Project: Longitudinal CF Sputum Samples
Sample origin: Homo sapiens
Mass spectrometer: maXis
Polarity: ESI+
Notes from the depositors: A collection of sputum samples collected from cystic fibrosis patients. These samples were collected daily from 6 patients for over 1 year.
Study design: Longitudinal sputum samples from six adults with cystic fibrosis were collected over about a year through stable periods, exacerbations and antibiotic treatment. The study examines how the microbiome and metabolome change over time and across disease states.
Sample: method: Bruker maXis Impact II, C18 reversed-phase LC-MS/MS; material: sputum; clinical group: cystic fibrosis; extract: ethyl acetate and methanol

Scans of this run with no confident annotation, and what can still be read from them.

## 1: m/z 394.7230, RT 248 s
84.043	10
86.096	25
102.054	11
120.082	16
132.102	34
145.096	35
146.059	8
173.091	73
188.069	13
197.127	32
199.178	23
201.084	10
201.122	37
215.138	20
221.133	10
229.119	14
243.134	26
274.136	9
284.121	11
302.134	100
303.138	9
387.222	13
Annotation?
Low-mass fragments fit 173.091 C7H13N2O3+, 145.096 C6H13N2O2+, 132.102 C6H14NO2+, 102.054 C4H8NO2+, 86.096 C5H12N+.

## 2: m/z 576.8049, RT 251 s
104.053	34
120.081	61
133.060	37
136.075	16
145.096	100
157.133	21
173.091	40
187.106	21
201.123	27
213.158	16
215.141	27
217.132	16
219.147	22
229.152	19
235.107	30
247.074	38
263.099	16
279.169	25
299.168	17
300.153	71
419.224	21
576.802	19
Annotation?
Low-mass fragments fit 173.091 C7H13N2O3+, 157.133 C8H17N2O+, 145.096 C6H13N2O2+, 136.075 C8H10NO+, 120.081 C8H10N+.

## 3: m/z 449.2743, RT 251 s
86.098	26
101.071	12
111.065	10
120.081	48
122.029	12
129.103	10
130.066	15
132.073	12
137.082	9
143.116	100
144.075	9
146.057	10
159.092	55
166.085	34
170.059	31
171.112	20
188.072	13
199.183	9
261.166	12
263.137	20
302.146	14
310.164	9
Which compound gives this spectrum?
Best ion formula, uncertain: C23H37N4O5+. Confidence 0.61.
Annotated peaks: 310.164 = C16H24NO5+; 263.137 = C14H19N2O3+; 171.112 = C8H15N2O2+; 166.085 = C7H10N4O+•; 159.092 = C10H11N2+; 143.116 = C7H15N2O+; 137.082 = C6H9N4+; 101.071 = C4H9N2O+

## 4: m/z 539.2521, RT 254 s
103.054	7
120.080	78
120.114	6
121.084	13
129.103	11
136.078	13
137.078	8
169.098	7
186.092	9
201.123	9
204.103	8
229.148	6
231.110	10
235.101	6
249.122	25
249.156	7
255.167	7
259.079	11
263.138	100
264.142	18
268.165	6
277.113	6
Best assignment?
Best ion formula, uncertain: C25H39N4O7S+. Confidence 0.82.
Annotated peaks: 277.113 = C9H17N4O6+; 268.165 = C13H22N3O3+; 263.138 = C14H19N2O3+; 259.079 = C9H13N3O6+•; 249.156 = C9H21N4O4+; 249.122 = C13H17N2O3+; 235.101 = C11H15N4S+; 229.148 = C10H21N4S+; 201.123 = C9H17N2O3+; 136.078 = C5H14NOS+; 129.103 = C6H13N2O+; 120.114 = C4H14N3O+; 120.080 = C8H10N+; 103.054 = C8H7+
Possible structures for C25H38N4O7S [M+H]+ (probability): CSCCC(NC(=O)C(CCC(=O)O)NC(=O)C(N)Cc1ccccc1)C(=O)NC(CC(C)C)C(=O)O (in silico): 0.05; CSCCC(NC(=O)C(CC(C)C)NC(=O)C(CCC(=O)O)NC(=O)C(N)Cc1ccccc1)C(=O)O (in silico): 0.03; CSCCC(NC(=O)C(CC(C)C)NC(=O)C(Cc1ccccc1)NC(=O)CCC(N)C(=O)O)C(=O)O (in silico): 0.03; something else: 0.89

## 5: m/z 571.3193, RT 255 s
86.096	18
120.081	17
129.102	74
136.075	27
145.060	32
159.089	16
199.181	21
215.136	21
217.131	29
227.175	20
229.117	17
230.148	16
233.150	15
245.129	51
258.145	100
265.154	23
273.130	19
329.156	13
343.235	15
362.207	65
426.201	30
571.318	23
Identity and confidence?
Low-mass fragments fit 145.060 C5H9N2O3+, 129.102 C6H13N2O+, 86.096 C5H12N+.

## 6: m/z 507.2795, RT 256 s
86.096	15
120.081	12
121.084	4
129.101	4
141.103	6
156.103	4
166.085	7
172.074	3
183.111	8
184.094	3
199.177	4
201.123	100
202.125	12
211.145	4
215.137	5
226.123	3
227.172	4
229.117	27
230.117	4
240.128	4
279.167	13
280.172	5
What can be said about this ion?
[M+H]+ of C25H38N4O7; a weak lead is CC(C)CC(NC(=O)C(NC(=O)C(N)CCC(=O)O)C(C)C)C(=O)NC(Cc1ccccc1)C(=O)O or something close to it. Class: Polypeptides. Confidence 0.52.
Annotated peaks: 230.117 = C14H16NO2+; 229.117 = C10H17N2O4+; 201.123 = C9H17N2O3+; 166.085 = C9H12NO2+; 120.081 = C8H10N+; 86.096 = C5H12N+

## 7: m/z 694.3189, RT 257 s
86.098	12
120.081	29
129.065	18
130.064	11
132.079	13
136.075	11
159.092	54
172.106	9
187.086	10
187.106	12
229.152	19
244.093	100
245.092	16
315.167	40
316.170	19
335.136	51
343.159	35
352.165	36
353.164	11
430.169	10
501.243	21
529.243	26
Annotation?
C34H44N7O9+; most likely C34H43N7O9 as [M+H]+. No structure assigned. Confidence 0.82.
Annotated peaks: 501.243 = C24H33N6O6+; 352.165 = C20H22N3O3+; 343.159 = C14H23N4O6+; 245.092 = C13H13N2O3+; 187.086 = C11H11N2O+; 159.092 = C10H11N2+; 136.075 = C8H10NO+; 130.064 = C9H8N+; 129.065 = C5H9N2O2+; 120.081 = C8H10N+

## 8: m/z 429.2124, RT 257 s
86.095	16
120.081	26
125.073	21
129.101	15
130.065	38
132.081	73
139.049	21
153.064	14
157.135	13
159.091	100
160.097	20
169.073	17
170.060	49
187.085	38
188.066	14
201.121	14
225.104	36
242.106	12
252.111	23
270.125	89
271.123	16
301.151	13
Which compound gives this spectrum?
Best ion formula, uncertain: C22H29N4O5+. Confidence 0.83.
Annotated peaks: 271.123 = C19H15N2+; 270.125 = C17H18O3+•; 252.111 = C15H14N3O+; 188.066 = C6H10N3O4+; 170.060 = C11H8NO+; 169.073 = C8H11NO3+•; 159.091 = C10H11N2+; 132.081 = C9H10N+; 130.065 = C9H8N+; 129.101 = C6H13N2O+; 120.081 = C8H10N+

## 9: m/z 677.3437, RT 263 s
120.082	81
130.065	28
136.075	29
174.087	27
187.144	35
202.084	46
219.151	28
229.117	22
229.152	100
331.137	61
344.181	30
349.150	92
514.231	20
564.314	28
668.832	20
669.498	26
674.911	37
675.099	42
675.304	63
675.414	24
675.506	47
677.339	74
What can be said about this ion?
Low-mass fragments fit 174.087 C6H12N3O3+, 136.075 C8H10NO+, 130.065 C9H8N+.

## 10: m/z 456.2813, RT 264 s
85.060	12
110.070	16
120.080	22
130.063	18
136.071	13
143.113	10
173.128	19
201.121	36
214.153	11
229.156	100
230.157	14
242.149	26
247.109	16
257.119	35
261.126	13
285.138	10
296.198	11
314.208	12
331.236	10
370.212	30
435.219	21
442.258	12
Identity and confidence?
Low-mass fragments fit 173.128 C8H17N2O2+, 120.080 C8H10N+.

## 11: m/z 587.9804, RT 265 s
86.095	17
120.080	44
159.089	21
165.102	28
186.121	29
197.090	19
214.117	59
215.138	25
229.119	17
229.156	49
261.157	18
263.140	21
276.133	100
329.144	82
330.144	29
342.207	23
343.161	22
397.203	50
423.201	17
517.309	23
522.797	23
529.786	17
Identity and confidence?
Low-mass fragments fit 165.102 C9H13N2O+, 120.080 C8H10N+.

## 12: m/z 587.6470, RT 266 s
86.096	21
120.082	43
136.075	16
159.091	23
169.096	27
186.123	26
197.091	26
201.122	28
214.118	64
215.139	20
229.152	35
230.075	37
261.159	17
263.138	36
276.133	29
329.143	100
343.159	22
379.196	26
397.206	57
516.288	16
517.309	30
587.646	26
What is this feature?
Low-mass fragments fit 159.091 C10H11N2+, 86.096 C5H12N+.

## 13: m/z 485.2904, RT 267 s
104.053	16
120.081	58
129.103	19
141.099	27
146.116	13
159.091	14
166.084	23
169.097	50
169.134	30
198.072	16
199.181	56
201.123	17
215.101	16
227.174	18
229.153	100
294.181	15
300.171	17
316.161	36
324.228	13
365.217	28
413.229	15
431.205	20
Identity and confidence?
Low-mass fragments fit 169.134 C9H17N2O+, 159.091 C10H11N2+, 120.081 C8H10N+.

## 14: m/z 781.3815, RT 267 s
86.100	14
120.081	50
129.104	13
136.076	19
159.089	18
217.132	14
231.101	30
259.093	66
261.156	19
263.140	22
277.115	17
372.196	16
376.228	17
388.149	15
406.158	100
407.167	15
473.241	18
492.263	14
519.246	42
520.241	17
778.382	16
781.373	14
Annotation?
Low-mass fragments fit 136.076 C8H10NO+, 120.081 C8H10N+.

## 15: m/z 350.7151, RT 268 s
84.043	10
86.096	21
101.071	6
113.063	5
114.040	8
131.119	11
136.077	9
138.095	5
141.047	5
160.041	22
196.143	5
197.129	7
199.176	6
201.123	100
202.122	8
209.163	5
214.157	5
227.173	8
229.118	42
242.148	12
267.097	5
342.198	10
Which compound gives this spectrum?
Low-mass fragments fit 101.071 C4H9N2O+, 86.096 C5H12N+.

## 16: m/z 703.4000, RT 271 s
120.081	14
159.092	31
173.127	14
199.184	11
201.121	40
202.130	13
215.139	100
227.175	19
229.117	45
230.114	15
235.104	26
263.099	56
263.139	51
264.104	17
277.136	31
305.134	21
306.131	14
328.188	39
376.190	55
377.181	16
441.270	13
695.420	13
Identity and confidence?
C35H55N6O9+; most likely C35H54N6O9 as [M+H]+. No structure assigned. This scan alone may not settle the call. Confidence 0.86.
Annotated peaks: 441.270 = C21H37N4O6+; 377.181 = C18H25N4O5+; 376.190 = C24H26NO3+; 263.139 = C14H19N2O3+; 229.117 = C10H17N2O4+; 227.175 = C12H23N2O2+; 215.139 = C10H19N2O3+; 202.130 = C7H16N5O2+; 159.092 = C10H11N2+; 120.081 = C8H10N+

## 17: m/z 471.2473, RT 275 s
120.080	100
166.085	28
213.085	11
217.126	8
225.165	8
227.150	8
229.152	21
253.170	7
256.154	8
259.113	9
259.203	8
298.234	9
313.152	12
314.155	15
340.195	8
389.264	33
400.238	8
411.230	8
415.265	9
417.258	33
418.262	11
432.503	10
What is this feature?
Low-mass fragments fit 120.080 C8H10N+.

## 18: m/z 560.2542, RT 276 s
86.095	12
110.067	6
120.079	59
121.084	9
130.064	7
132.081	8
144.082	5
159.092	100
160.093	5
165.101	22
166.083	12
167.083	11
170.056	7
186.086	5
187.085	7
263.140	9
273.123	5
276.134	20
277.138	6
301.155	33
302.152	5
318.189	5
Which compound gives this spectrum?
Best ion formula, uncertain: C27H38N5O6S+. This scan alone may not settle the call. Confidence 0.56.
Annotated peaks: 301.155 = C17H21N2O3+; 276.134 = C14H18N3O3+; 187.085 = C11H11N2O+; 170.056 = C6H8N3O3+; 165.101 = C9H13N2O+; 159.092 = C10H11N2+; 132.081 = C9H10N+; 130.064 = C9H8N+

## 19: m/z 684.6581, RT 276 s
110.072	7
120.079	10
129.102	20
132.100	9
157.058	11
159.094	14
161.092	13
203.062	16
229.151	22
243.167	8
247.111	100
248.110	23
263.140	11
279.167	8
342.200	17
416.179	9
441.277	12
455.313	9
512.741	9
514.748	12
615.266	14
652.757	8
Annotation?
Low-mass fragments fit 161.092 C6H13N2O3+, 129.102 C6H13N2O+.

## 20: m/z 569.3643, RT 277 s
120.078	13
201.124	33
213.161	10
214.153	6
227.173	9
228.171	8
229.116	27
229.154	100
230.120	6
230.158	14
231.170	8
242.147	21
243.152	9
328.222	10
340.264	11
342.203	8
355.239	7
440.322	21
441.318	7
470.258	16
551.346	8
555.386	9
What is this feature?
C27H49N6O7+; most likely C27H48N6O7 as [M+H]+. No structure assigned. Class: Polypeptides. This scan alone may not settle the call. Confidence 0.84.
Annotated peaks: 470.258 = C21H36N5O7+ (loss of C6H13N); 440.322 = C22H42N5O4+; 340.264 = C23H34NO+; 328.222 = C16H30N3O4+; 242.147 = C9H18N6O2+•; 231.170 = C11H23N2O3+; 229.154 = C11H21N2O3+; 229.116 = C8H15N5O3+•

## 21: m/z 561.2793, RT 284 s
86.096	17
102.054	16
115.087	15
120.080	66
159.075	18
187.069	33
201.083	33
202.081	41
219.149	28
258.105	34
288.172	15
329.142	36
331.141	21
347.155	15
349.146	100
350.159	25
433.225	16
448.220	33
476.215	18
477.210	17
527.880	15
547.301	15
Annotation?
Low-mass fragments fit 120.080 C8H10N+, 86.096 C5H12N+.

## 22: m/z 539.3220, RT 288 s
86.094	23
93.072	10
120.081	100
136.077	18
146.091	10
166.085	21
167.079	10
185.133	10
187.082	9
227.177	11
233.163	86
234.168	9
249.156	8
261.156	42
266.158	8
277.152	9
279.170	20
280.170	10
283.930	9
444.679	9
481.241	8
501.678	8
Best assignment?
Best ion formula, uncertain: C30H43N4O5+. Confidence 0.59.
Annotated peaks: 481.241 = C26H33N4O5+ (loss of C4H10); 280.170 = C19H22NO+; 279.170 = C15H23N2O3+; 261.156 = C10H21N4O4+; 187.082 = C6H11N4O3+; 166.085 = C9H12NO2+; 146.091 = C5H12N3O2+; 120.081 = C8H10N+
Possible structures for C30H42N4O5 [M+H]+ (probability): CC(C)CC(N)C(=O)NC(CC(C)C)C(=O)NC(Cc1ccccc1)C(=O)NC(Cc1ccccc1)C(=O)O: 0.10; something else: 0.90
